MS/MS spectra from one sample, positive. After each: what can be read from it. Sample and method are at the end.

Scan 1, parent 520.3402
303.3255:106 184.0741:250[C5H15NO4P+] 173.1197:60 104.1074:212[C5H14NO+] 89.0604:67 86.0972:72[C5H12N+] 74.0970:999[C4H12N+] 71.0859:52[C5H11+] 58.0658:100[C3H8N+] 57.0706:110[C4H9+]
-> Composition C26H51NO7P+; not identified further. Eluted at 576 s.

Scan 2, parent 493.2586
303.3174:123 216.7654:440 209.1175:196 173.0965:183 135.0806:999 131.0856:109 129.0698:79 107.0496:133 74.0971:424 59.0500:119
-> Low-mass fragments fit 135.0806 C9H11O+, 131.0856 C10H11+, 129.0698 C10H9+, 107.0496 C7H7O+, 74.0971 C4H12N+. Eluted at 579 s.

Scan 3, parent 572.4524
572.4550:118[C32H62NO7+ (precursor)] 283.2630:999[C18H35O2+] 215.1279:959[C11H19O4+] 125.0961:72[C8H13O+] 97.1017:105[C7H13+] 89.0601:67 85.1015:50[C6H13+] 74.0970:351[C4H12N+] 71.0861:75[C5H11+] 57.0705:79[C4H9+]
-> Best ion formula, uncertain: C32H62NO7+. Eluted at 577 s.
Structure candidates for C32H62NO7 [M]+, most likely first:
CCCCCCCCCCCCCCCC(=O)OCC[N+](C)(CCO)CCOC(=O)CCCCCCCC(=O)O (in silico) (0.14)
something else (0.86)

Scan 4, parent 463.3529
463.3525:530[C27H47N2O4+ (precursor)] 389.2803:999[C23H37N2O3+ loss of C4H10O] 277.1544:677 221.0924:160[C11H13N2O3+] 205.0978:154[C11H13N2O2+] 162.0792:156[C9H10N2O+•] 161.0708:645[C9H9N2O+] 149.0715:135[C8H9N2O+] 148.0634:125[C8H8N2O+•] 74.0971:219[C4H12N+]
-> Best ion formula, uncertain: C27H47N2O4+. Eluted at 580 s.

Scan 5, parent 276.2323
259.2060:999[C18H27O+ loss of NH3] 241.1955:693[C18H25+ loss of H2O + NH3] 175.1478:880[C13H19+ loss of C5H11NO] 161.1324:878[C12H17+ loss of C6H13NO] 149.1330:749[C11H17+ loss of C7H13NO] 147.1168:968[C11H15+ loss of C7H15NO] 121.1013:734[C9H13+ loss of C9H17NO] 119.0858:799[C9H11+ loss of C9H19NO] 93.0704:878[C7H9+ loss of C11H21NO] 81.0705:648[C6H9+ loss of C12H21NO]
-> A weak lead: FA 18:4 amide, C18H29NO, [M+H]+. Eluted at 585 s.

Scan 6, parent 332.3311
332.3312:999[C23H42N+ (precursor)] 240.2687:390[C16H34N+ loss of C7H8] 121.1013:75[C9H13+] 119.0860:79[C9H11+] 109.1015:103[C8H13+] 95.0860:198[C7H11+] 91.0547:918[C7H7+] 81.0704:171[C6H9+] 67.0549:133[C5H7+] 58.0658:346[C3H8N+]
-> [M]+ of C23H42N; probably Benzyl-dimethyl-tetradecylammonium, CCCCCCCCCCCCCC[N+](C)(C)Cc1ccccc1 or a near isomer. Likely class: Benzene and substituted derivatives. A better scan would help confirm this. Eluted at 583 s.
Structure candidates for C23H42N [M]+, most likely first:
Benzyl-dimethyl-tetradecylammonium, CCCCCCCCCCCCCC[N+](C)(C)Cc1ccccc1 (0.83)
something else (0.17)

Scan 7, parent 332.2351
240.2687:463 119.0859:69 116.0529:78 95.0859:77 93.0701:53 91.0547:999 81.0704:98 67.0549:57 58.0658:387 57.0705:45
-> Low-mass fragments fit 119.0859 C9H11+, 95.0859 C7H11+, 93.0701 C7H9+, 91.0547 C7H7+, 81.0704 C6H9+, 67.0549 C5H7+. Often a marker: 91.0547 (benzyl or tropylium); isomers are possible. Eluted at 586 s.

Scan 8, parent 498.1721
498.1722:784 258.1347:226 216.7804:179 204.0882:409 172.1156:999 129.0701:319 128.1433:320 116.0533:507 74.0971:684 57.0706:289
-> Low-mass fragments fit 129.0701 C10H9+, 128.1433 C8H18N+, 74.0971 C4H12N+. Formula candidates: C22H32N3O6S2+ (score 0.13, explains 66%). Eluted at 577 s.

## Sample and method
Source given for the study: environmental samples
Instrument: Q Exactive HF
Preparation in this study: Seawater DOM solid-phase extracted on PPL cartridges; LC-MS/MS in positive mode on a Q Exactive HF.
Material: seawater dissolved organic matter
Method: LC-MS/MS positive mode, Q Exactive HF
Extract: PPL solid-phase extraction
Setting: incubation experiment E3
Data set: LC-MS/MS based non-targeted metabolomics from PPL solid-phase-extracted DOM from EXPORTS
